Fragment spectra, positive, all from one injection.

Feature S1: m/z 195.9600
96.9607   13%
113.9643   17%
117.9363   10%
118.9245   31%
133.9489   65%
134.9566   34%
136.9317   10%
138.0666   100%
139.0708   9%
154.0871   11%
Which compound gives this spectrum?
Likely inorganic or metal-containing ion. Confidence 0.80. RT 1.4 min.

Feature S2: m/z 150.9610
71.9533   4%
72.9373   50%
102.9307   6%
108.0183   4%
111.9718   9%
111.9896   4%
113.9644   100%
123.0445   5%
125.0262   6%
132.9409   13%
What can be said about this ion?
Likely inorganic or metal-containing ion. Confidence 0.80. RT 1.4 min.

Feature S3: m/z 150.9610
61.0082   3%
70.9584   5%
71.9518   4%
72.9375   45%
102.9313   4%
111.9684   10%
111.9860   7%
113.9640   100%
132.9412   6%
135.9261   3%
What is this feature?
Likely inorganic or metal-containing ion. Confidence 0.80. RT 1.4 min.

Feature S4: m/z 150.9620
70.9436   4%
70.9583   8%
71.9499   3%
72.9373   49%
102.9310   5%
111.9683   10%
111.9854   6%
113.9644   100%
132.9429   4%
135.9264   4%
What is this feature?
Likely inorganic or metal-containing ion. Confidence 0.80. RT 1.5 min.

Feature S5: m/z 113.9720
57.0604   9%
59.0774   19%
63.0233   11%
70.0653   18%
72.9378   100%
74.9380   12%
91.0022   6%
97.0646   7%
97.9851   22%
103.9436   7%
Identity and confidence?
Likely inorganic or metal-containing ion. This scan alone may not settle the call. Confidence 0.78. RT 1.9 min.

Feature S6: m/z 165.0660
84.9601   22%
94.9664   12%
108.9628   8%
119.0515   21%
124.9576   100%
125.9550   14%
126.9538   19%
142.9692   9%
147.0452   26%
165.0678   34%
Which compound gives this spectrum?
Likely inorganic or metal-containing ion. This scan alone may not settle the call. Confidence 0.78. RT 2.9 min.

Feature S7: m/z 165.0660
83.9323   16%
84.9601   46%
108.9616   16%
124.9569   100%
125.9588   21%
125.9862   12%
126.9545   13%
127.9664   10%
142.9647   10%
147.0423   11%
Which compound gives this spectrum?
Likely inorganic or metal-containing ion. This scan alone may not settle the call. Confidence 0.78. RT 3.0 min.

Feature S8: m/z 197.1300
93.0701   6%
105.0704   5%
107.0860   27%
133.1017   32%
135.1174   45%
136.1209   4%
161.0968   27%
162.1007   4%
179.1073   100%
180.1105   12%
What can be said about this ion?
Ion formula probably C10H17N2O2+. RT 3.3 min.

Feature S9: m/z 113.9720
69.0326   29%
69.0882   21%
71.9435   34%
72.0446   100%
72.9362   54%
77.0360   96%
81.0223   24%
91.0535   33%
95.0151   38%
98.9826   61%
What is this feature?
Likely inorganic or metal-containing ion. This scan alone may not settle the call. Confidence 0.78. RT 4.0 min.

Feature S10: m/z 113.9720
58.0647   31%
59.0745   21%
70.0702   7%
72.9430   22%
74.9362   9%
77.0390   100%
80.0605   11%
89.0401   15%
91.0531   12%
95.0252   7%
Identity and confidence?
Likely inorganic or metal-containing ion. This scan alone may not settle the call. Confidence 0.78. RT 4.1 min.

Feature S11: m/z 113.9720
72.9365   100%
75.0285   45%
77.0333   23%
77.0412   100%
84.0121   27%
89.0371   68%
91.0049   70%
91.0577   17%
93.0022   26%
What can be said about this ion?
Likely inorganic or metal-containing ion. This scan alone may not settle the call. Confidence 0.78. RT 4.2 min.

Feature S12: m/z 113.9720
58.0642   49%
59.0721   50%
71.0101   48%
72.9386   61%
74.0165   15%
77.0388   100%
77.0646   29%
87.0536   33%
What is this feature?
Likely inorganic or metal-containing ion. This scan alone may not settle the call. Confidence 0.78. RT 4.3 min.

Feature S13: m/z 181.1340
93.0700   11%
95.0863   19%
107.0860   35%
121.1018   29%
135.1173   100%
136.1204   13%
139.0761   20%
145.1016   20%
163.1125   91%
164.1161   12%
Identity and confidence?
Ion formula probably C10H17N2O+. Another ion of the same compound would help confirm this. RT 5.2 min.

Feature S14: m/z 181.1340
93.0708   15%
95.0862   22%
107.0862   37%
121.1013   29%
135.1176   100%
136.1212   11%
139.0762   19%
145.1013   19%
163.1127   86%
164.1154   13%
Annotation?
Ion formula probably C10H17N2O+. Another ion of the same compound would help confirm this. RT 5.2 min.

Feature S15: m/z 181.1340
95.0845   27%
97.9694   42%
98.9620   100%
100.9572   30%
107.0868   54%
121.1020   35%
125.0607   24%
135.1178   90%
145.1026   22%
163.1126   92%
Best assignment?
Ion formula probably C10H17N2O+. Another ion of the same compound would help confirm this. RT 5.2 min.

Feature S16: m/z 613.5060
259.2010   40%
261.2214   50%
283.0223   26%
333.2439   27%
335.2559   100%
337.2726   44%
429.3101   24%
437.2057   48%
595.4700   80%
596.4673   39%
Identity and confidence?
Ion formula probably C36H69O7+. This scan alone may not settle the call. RT 6.7 min.

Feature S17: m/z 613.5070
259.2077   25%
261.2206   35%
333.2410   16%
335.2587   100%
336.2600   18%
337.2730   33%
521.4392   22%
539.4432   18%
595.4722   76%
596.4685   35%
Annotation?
Ion formula probably C36H69O7+. RT 6.8 min.
Peak formulas, by exact mass: m/z 259.2077 C18H27O+ | m/z 261.2206 C18H29O+ | m/z 333.2410 C21H33O3+ | m/z 335.2587 C21H35O3+ | m/z 337.2730 C21H37O3+ | m/z 521.4392 C29H61O7+ (loss of C7H8)

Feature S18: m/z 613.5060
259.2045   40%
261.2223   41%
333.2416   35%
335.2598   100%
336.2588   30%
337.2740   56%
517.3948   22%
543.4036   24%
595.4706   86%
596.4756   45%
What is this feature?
Ion formula probably C36H69O7+. This scan alone may not settle the call. RT 6.9 min.

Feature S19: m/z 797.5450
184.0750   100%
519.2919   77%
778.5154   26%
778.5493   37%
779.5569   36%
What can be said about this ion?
Ion formula probably C43H78N2O9P+. RT 7.5 min.

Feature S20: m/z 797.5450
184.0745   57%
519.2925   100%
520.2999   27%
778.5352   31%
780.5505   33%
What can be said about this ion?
Ion formula probably C41H79N2NaO9P+. Another ion of the same compound would help confirm this. RT 7.9 min.

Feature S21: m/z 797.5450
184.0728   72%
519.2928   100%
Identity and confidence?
Ion formula probably C41H79N2NaO9P+. Another ion of the same compound would help confirm this. RT 8.0 min.

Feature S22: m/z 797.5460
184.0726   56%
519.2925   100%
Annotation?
Ion formula probably C41H79N2NaO9P+. Another ion of the same compound would help confirm this. RT 8.0 min.

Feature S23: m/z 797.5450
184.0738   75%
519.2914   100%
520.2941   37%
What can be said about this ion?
Ion formula probably C41H79N2NaO9P+. Another ion of the same compound would help confirm this. Confidence 0.75. RT 8.0 min.

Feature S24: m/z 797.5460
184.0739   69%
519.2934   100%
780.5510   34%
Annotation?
Ion formula probably C41H79N2NaO9P+. Another ion of the same compound would help confirm this. RT 8.0 min.

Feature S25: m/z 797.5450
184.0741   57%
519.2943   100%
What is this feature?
Ion formula probably C41H79N2NaO9P+. Another ion of the same compound would help confirm this. RT 8.1 min.

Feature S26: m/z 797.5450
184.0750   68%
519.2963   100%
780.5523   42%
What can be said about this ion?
Ion formula probably C41H79N2NaO9P+. Another ion of the same compound would help confirm this. Confidence 0.77. RT 8.1 min.

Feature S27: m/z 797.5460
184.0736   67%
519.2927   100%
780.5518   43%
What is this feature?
Ion formula probably C41H79N2NaO9P+. Another ion of the same compound would help confirm this. RT 8.1 min.

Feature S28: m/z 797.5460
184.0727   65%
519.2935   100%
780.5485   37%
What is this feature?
Ion formula probably C41H79N2NaO9P+. Another ion of the same compound would help confirm this. RT 8.2 min.

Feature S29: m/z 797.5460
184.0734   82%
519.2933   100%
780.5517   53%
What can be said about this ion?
Ion formula probably C41H79N2NaO9P+. Another ion of the same compound would help confirm this. RT 8.2 min.

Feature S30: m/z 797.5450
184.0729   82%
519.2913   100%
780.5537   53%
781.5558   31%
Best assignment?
Ion formula probably C41H79N2NaO9P+. Another ion of the same compound would help confirm this. RT 8.2 min.

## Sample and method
Sample origin: Camellia sinensis
Material: green tea
Project: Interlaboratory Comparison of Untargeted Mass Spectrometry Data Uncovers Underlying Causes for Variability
